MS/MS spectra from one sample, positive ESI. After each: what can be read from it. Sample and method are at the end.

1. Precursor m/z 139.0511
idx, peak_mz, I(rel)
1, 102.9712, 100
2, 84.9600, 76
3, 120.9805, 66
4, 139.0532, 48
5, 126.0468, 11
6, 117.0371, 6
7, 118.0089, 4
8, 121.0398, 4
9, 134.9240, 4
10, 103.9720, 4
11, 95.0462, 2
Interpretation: Reads as inorganic or metal-containing ion. It comes off at 104 s.

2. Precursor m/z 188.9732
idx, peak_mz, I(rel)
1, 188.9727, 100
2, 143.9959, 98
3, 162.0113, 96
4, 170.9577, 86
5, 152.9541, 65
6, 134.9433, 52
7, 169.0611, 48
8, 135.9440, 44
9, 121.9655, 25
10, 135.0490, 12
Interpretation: Reads as inorganic or metal-containing ion. It comes off at 106 s.

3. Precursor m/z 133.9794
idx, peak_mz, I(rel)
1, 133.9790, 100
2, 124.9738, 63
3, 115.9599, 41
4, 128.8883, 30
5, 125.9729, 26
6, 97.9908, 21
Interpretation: Reads as inorganic or metal-containing ion. A better scan would help confirm this. It comes off at 110 s.

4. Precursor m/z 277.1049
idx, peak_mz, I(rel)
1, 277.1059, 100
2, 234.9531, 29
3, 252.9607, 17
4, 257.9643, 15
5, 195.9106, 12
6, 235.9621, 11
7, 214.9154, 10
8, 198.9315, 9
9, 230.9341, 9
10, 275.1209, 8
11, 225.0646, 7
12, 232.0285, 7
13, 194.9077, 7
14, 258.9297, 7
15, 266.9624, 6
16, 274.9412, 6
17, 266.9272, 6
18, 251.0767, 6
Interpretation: Composition C10H22KO6+; not identified further. Another ion of the same compound would help confirm this. It comes off at 107 s.

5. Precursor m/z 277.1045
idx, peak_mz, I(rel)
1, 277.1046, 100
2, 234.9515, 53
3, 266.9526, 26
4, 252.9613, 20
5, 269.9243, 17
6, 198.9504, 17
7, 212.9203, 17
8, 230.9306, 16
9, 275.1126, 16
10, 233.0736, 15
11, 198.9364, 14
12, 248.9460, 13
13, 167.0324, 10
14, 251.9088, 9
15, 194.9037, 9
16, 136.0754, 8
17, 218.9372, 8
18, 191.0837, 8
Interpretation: Tentative composition C10H22KO6+. Another ion of the same compound would help confirm this. Much of the strong signal is not assigned to this ion. It comes off at 105 s.

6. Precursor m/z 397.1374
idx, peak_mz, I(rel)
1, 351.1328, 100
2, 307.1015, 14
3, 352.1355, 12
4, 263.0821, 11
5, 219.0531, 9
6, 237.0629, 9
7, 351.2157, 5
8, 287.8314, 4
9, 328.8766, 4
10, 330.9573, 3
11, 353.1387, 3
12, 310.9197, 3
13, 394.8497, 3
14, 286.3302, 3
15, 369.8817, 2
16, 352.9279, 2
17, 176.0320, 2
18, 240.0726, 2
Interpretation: Formula candidates: C16H21N4O8+, score 0.13. Mass differences fit CH2O2 to 351.1328. It comes off at 111 s.

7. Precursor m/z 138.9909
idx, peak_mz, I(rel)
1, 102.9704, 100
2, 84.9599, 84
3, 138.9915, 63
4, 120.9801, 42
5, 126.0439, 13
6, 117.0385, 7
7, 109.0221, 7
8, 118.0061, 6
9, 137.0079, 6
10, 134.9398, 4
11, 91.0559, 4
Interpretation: Likely calcium adduct ion: CaCH7O5+. It comes off at 106 s.

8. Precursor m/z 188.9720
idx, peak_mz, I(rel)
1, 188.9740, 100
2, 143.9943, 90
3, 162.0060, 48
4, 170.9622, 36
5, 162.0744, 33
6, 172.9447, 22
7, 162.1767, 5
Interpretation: Reads as inorganic or metal-containing ion. A better scan would help confirm this. It comes off at 102 s.

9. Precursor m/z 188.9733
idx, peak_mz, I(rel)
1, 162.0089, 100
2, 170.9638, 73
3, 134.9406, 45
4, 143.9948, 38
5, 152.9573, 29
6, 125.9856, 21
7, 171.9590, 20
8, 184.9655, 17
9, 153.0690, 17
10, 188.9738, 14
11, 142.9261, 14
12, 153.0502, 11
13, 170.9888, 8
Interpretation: Reads as inorganic or metal-containing ion. It comes off at 109 s.

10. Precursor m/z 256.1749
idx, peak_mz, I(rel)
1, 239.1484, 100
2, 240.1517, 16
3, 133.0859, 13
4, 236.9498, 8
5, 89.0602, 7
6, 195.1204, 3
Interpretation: Likely pentaethylene glycol, OCCOCCOCCOCCOCCO (C10H22O6, [M+NH4]+). A better scan would help confirm this. It comes off at 104 s.
Fragment ions: m/z 239.1484 C10H23O6+ (loss of NH3) | m/z 133.0859 C6H13O3+ (*CCOCCOCCO) | m/z 89.0602 C4H9O2+ (*CCOCCO)
Ranked candidates for C10H22O6 [M+NH4]+: pentaethylene glycol, OCCOCCOCCOCCOCCO: 0.82 | other: 0.18

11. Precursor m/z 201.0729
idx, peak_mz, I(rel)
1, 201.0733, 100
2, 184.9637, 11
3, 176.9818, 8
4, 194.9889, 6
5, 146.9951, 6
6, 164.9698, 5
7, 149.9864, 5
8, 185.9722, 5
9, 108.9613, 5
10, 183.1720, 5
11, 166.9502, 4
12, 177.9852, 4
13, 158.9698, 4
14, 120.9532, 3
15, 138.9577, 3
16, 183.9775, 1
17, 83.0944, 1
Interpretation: Reads as inorganic or metal-containing ion. A better scan would help confirm this. It comes off at 114 s.

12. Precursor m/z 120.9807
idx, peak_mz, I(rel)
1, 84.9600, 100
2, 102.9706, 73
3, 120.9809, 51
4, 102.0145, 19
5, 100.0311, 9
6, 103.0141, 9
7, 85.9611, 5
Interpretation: Mass differences fit H2O to 102.9706, 2 H2O to 84.9600. It comes off at 106 s.

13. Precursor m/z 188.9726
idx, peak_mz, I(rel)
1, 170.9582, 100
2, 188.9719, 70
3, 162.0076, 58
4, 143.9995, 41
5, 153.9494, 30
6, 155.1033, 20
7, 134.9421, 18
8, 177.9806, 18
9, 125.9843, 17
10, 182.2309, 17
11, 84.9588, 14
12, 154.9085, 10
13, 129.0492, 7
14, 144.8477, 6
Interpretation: Reads as inorganic or metal-containing ion. It comes off at 104 s.

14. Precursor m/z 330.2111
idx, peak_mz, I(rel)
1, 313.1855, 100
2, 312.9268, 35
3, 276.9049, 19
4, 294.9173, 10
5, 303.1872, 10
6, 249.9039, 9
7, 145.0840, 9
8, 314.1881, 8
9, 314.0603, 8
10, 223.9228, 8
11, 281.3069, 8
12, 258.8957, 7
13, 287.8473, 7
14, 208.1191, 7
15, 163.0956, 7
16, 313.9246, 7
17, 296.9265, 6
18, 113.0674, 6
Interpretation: Tentative composition C13H32NO8+. Another ion of the same compound would help confirm this. It comes off at 115 s.
Fragment ions: m/z 313.1855 C13H29O8+ (loss of NH3) | m/z 163.0956 C7H15O4+ (loss of C6H17NO4)

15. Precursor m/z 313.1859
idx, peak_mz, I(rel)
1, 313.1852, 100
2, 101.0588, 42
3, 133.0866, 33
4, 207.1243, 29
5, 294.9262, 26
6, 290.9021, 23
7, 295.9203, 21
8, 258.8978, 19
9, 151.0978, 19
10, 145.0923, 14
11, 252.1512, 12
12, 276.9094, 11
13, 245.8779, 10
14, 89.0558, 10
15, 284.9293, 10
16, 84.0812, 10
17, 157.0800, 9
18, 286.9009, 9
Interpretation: Fragments with one fitting formula: 84.0812 C5H10N+. Possible markers: 84.0812 (lysine or pipecolate immonium). It comes off at 114 s.

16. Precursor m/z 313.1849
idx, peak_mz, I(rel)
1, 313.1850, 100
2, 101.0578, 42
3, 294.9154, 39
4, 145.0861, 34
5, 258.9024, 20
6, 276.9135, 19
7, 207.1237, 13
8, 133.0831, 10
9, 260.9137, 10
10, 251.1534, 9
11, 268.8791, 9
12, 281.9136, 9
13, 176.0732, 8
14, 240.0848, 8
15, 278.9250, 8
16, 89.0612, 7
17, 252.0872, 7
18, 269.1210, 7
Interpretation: Composition C13H29O8+; not identified further. A better scan would help confirm this. It comes off at 115 s.

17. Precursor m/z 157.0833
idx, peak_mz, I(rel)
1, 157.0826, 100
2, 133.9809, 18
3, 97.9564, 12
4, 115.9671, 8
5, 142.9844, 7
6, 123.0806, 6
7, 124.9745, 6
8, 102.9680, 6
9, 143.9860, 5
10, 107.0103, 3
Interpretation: Reads as inorganic or metal-containing ion. It comes off at 117 s.

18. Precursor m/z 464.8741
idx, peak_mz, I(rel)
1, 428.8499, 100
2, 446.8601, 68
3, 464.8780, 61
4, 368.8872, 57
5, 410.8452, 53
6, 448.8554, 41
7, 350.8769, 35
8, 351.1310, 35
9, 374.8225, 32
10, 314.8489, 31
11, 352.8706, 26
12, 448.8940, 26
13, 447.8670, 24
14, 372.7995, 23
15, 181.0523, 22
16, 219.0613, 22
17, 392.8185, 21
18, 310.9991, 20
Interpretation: Mass differences fit H2O to 446.8601, 2 H2O to 428.8499, 3 H2O to 410.8452. It comes off at 116 s.

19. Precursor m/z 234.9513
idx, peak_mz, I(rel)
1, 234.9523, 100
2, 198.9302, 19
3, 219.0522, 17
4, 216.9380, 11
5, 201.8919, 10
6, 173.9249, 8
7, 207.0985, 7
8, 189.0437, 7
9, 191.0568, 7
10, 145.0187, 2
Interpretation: Reads as inorganic or metal-containing ion. A better scan would help confirm this. It comes off at 104 s.

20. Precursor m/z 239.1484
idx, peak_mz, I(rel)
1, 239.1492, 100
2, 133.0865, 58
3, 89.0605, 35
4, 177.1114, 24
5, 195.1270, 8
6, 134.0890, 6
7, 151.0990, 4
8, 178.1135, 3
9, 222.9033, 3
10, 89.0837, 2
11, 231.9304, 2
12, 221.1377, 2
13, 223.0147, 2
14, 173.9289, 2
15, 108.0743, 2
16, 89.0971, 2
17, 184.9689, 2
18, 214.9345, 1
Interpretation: Likely pentaethylene glycol, OCCOCCOCCOCCOCCO (C10H22O6, [M+H]+). Class: Organooxygen compounds. A better scan would help confirm this. It comes off at 108 s.
Fragment ions: m/z 239.1492 C10H23O6+ precursor | m/z 177.1114 C8H17O4+ (*CCOCCOCCOCCO) | m/z 133.0865 C6H13O3+ (*CCOCCOCCO) | m/z 89.0605 C4H9O2+ (*CCOCCO)
Ranked candidates for C10H22O6 [M+H]+: pentaethylene glycol, OCCOCCOCCOCCOCCO: 0.86 | other: 0.14

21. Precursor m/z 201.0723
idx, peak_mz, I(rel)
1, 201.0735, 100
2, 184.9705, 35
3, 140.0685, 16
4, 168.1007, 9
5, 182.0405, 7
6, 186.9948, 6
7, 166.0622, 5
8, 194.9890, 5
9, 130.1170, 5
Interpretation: Reads as inorganic or metal-containing ion. A better scan would help confirm this. It comes off at 112 s.

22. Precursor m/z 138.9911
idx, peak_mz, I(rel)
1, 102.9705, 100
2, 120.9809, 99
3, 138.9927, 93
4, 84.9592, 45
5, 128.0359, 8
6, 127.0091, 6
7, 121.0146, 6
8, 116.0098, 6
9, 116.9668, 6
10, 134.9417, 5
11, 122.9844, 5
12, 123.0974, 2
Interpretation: Likely calcium adduct ion: CaCH7O5+. It comes off at 103 s.

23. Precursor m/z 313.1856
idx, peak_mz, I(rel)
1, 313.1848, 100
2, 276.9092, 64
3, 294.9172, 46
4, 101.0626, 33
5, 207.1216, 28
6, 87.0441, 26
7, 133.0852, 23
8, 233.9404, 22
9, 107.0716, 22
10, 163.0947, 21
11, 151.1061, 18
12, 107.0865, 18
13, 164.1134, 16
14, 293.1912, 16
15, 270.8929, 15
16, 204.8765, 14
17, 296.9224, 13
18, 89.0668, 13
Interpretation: Composition C13H29O8+; not identified further. A better scan would help confirm this. It comes off at 111 s.

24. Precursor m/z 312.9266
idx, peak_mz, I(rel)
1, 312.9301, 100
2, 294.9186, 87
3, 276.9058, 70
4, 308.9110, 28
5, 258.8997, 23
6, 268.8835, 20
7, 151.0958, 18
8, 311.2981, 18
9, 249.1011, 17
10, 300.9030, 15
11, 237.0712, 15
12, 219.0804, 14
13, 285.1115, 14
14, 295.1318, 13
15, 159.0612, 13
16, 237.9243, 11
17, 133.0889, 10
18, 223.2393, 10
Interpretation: Mass differences fit H2O to 294.9186, 2 H2O to 276.9058. It comes off at 104 s.

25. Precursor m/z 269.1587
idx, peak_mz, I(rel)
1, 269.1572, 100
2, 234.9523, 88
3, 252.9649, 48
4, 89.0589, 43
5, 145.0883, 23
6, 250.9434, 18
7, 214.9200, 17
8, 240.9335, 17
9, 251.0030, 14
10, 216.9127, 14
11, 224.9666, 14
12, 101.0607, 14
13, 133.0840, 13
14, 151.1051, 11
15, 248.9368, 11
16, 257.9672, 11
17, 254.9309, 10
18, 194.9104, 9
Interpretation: Tentative composition C11H25O7+. Another ion of the same compound would help confirm this. Much of the strong signal is not assigned to this ion. It comes off at 105 s.

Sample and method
Source: Homo sapiens
Mass spectrometer: maXis
Study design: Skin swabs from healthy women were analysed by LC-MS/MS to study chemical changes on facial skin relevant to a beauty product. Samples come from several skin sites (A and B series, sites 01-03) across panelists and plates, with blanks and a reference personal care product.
Material: facial skin swab
Clinical group: healthy
Extract: ethanol-water 1:1
Method: C18 reverse phase, ESI positive, maXis
Study: Shiseido skin samples
